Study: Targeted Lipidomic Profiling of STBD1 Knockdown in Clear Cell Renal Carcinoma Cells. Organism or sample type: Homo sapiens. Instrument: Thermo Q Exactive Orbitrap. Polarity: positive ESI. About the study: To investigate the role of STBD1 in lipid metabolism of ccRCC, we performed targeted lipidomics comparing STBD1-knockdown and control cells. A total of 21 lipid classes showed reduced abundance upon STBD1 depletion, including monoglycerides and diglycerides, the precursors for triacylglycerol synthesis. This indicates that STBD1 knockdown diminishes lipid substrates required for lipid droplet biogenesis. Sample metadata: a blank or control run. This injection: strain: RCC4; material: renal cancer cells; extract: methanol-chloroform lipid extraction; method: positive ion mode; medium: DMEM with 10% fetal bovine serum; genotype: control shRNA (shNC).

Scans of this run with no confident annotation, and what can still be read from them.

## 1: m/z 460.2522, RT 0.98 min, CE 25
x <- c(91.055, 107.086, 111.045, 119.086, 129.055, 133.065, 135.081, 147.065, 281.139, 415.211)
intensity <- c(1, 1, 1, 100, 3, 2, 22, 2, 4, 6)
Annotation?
Small ions: 135.081 C9H11O+, 119.086 C9H11+. The spectrum may be mixed.

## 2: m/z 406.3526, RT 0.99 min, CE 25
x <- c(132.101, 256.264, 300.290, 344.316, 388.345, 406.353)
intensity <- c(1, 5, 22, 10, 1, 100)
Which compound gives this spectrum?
Ion formula probably C22H48NO5+.

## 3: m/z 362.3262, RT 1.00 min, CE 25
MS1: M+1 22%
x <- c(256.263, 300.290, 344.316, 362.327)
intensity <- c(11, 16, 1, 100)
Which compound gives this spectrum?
Ion formula C20H44NO4+; adduct and structure open.

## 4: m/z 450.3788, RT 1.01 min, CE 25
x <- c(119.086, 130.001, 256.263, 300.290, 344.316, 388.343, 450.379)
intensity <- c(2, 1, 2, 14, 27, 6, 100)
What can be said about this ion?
Ion formula probably C24H52NO6+. This spectrum alone may not be enough to confirm it.

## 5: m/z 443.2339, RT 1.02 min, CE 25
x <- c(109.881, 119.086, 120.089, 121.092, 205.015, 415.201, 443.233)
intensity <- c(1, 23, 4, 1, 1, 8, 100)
assignment <- c(NA, "C9H11+", NA, NA, NA, NA, "precursor")
Identity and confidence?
Ion formula probably C28H31N2O3+. A better scan would help confirm this.

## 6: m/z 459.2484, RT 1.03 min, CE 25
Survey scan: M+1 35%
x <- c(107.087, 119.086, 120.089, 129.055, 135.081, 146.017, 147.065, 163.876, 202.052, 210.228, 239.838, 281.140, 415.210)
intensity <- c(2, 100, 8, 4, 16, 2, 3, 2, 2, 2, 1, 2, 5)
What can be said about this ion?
Small ions: 135.081 C9H11O+, 119.086 C9H11+.

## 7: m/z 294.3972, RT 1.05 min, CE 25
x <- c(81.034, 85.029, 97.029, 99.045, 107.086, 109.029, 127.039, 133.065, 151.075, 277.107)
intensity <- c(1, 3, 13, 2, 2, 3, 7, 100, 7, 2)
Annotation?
Not annotated.

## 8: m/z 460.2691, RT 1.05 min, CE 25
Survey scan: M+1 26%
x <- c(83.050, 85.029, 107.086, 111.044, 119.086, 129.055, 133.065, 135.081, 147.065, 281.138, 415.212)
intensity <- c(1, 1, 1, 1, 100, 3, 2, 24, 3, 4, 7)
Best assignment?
Small ions: 135.081 C9H11O+, 119.086 C9H11+.

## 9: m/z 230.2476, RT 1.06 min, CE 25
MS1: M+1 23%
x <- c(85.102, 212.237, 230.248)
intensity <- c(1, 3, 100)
assignment <- c("C6H13+", "C14H30N+ loss of H2O", "precursor")
Identity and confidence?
Ion formula C14H32NO+; adduct and structure open. A better scan would help confirm this.
Possible structures for C14H31NO [M+H]+ (probability): 14-aminotetradecan-1-ol, NCCCCCCCCCCCCCCO 22%; 12-(dimethylamino)dodecan-6-ol, CCCCCC(O)CCCCCCN(C)C 8%; none of these 70%

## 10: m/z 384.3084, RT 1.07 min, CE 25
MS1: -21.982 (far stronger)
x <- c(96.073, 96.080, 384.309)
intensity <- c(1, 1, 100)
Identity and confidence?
Ion formula C20H43NNaO4+; adduct and structure open. Another ion of the same compound would help confirm this.

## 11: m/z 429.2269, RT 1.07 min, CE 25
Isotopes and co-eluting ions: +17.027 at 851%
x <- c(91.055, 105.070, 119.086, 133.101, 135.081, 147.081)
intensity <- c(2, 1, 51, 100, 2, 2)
assignment <- c(NA, NA, "C9H11+", "C10H13+", NA, NA)
Best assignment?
Ion C25H33O6+, likely [M+H]+ of C25H32O6; structure open.

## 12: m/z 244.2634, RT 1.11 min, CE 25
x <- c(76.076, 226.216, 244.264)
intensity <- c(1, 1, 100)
assignment <- c("C3H10NO+", NA, "precursor")
Which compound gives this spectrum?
Ion formula probably C15H34NO+. A better scan would help confirm this.
Possible structures for C15H33NO [M+H]+ (probability): laurixamine, CCCCCCCCCCCCOCCCN 10%; 2-[dodecyl(methyl)amino]ethanol, CCCCCCCCCCCCN(C)CCO 8%; none of these 82%

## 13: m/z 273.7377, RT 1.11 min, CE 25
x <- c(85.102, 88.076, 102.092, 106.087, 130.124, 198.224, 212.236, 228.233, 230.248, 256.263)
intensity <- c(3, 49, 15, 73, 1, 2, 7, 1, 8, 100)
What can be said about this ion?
No annotation.

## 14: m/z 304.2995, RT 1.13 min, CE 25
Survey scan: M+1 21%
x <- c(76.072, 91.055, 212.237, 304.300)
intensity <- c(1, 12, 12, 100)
assignment <- c(NA, "C7H7+", "C14H30N+ loss of C7H8", "precursor")
What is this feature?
[M]+ of C21H38N; a weak lead is Benzododecinium, CCCCCCCCCCCC[N+](C)(C)Cc1ccccc1 or something close to it. Likely class: Benzene and substituted derivatives.
Possible structures (probability): Benzododecinium, CCCCCCCCCCCC[N+](C)(C)Cc1ccccc1 as [M]+ 63%; N-benzyl-12-methyltridecan-1-amine, CC(C)CCCCCCCCCCCNCc1ccccc1 as [M+H]+ 5%; none of these 32%

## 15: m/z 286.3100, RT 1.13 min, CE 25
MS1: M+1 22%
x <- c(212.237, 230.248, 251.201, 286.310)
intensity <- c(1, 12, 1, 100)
assignment <- c(NA, "C14H32NO+ loss of C4H8", NA, "precursor")
What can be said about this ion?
Ion formula probably C18H40NO+. A better scan would help confirm this.
